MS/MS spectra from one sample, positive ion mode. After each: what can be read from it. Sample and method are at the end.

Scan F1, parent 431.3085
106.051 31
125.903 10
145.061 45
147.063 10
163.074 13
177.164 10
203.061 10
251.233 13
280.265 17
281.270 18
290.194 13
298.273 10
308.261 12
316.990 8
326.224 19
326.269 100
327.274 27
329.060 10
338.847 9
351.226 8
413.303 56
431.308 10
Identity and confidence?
Low-mass fragments fit 145.061 C5H9N2O3+, 106.051 C3H8NO3+. Formula: undetermined. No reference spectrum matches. Retention time: 350 s.

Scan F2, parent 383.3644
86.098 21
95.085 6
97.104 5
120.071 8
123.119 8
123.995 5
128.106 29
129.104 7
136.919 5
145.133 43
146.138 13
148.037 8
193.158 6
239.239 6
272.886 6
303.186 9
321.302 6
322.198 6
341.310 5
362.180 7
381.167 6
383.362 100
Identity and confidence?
Best ion formula, uncertain: C23H47N2O2+. A better scan would help confirm this. Retention time: 408 s.

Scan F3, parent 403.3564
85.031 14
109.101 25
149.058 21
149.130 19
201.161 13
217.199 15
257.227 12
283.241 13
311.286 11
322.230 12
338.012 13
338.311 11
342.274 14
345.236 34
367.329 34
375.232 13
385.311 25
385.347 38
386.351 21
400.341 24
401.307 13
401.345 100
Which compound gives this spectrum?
Neutral losses: H2O to 385.347. Best ion formula, uncertain: C27H47O2+. Much of the strong signal is not assigned to this ion. Retention time: 382 s.

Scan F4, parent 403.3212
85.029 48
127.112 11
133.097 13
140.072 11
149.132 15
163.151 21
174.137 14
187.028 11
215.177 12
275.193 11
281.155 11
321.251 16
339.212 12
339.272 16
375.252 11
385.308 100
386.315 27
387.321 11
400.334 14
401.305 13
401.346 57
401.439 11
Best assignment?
Best ion formula, uncertain: C26H43O3+. Retention time: 385 s.

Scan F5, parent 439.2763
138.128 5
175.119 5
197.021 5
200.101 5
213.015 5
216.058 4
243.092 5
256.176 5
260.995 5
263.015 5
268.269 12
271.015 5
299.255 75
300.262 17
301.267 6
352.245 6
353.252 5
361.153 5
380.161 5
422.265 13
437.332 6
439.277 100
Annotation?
Best ion formula, uncertain: C21H40N2NaO6+. Another ion of the same compound would help confirm this. Retention time: 337 s.

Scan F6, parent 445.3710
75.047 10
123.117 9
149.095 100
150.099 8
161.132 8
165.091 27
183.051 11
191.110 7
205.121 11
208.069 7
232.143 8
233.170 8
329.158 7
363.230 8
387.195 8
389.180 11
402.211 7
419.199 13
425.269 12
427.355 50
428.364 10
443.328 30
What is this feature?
Low-mass fragments fit 161.132 C12H17+, 123.117 C9H15+. Formula: undetermined. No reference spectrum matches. Retention time: 439 s.

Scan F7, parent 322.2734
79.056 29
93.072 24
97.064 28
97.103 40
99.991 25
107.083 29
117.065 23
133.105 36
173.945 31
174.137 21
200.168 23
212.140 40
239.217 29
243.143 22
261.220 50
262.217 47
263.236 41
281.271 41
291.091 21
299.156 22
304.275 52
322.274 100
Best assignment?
Best ion formula, uncertain: C20H36NO2+. Retention time: 360 s.

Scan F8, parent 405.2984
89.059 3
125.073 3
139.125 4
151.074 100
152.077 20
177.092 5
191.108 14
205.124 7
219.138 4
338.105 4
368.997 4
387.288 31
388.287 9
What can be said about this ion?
Neutral losses: H2O to 387.288. Best ion formula, uncertain: C25H41O4+. A better scan would help confirm this. Retention time: 402 s.

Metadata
Sample origin: Homo sapiens
MS platform: impact
This injection: extract: ethanol-water (9:1); method: C18 reverse phase, ESI positive, Maxis Impact HD; material: feces; time: day 12; clinical group: healthy
Data set: Malawi Legume Study
Keywords: Stool, metabolomics
Repository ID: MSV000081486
